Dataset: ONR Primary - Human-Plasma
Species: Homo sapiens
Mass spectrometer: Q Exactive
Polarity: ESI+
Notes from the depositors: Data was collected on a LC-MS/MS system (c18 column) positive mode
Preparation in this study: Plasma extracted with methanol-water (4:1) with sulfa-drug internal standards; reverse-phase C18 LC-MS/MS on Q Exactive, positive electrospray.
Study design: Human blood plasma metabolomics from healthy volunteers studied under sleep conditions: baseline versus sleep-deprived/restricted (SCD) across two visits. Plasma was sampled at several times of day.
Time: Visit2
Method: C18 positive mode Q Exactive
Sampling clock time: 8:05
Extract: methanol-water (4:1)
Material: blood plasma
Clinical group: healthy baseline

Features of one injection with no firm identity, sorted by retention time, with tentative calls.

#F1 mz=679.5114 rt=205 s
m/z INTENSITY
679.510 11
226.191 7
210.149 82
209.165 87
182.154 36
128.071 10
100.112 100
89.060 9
Tentatively O=C1CCCCC(=O)NCCCCCCNC(=O)CCCCC(=O)NCCCCCCNC(=O)CCCCC(=O)NCCCCCCN1 or a related isomer (C36H66N6O6, [M+H]+).
Ranked candidates for C36H66N6O6 [M+H]+: O=C1CCCCC(=O)NCCCCCCNC(=O)CCCCC(=O)NCCCCCCNC(=O)CCCCC(=O)NCCCCCCN1 (0.38) | CC(C)CC1CNC(=O)CCCCC(=O)NC(CC(C)C)CNC(=O)CCCCC(=O)NC(CC(C)C)CNC(=O)CCCCC(=O)N1 (in silico) (0.06) | none of these (0.56)

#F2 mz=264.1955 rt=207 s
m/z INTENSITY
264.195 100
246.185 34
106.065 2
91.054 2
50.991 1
Neutral losses: H2O to 246.185. Main product ions: 246.185 C16H24NO+, 106.065 C7H8N+, 91.054 C7H7+. Ion C16H26NO2+, likely [M+H]+ of C16H25NO2; structure open.
Ranked candidates for C16H25NO2 [M+H]+: Fawcettimine, CC1CC2CC(=O)C3CCCN4CCCC23C4(O)C1 (0.23) | Lycodoline, CC1CC2CC(=O)C3CCCN4CCCC2(O)C34C1 (0.12) | CC1CC2CC(=O)C3CCCN4CC(O)CC2C34C1 (0.10) | none of these (0.55)

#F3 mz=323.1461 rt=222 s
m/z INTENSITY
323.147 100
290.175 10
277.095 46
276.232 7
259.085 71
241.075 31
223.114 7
Best ion formula, uncertain: C15H24NaO6+. Another ion of the same compound would help confirm this. Some main peaks are unassigned, so the spectrum may be mixed.

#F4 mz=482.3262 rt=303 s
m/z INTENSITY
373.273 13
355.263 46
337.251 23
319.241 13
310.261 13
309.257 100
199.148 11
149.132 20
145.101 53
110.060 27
Ion C30H44NO4+, likely [M+H]+ of C30H43NO4; structure open.
Ranked candidates for C30H43NO4 [M+H]+: CC(CCC(=O)Nc1ccccc1O)C1CCC2C3CCC4CC(O)CCC4(C)C3CC(=O)C12C (in silico) (0.07) | CC(CCC(=O)Nc1ccc(O)cc1)C1CCC2C3CCC4CC(O)CCC4(C)C3CC(=O)C12C (in silico) (0.06) | none of these (0.87)
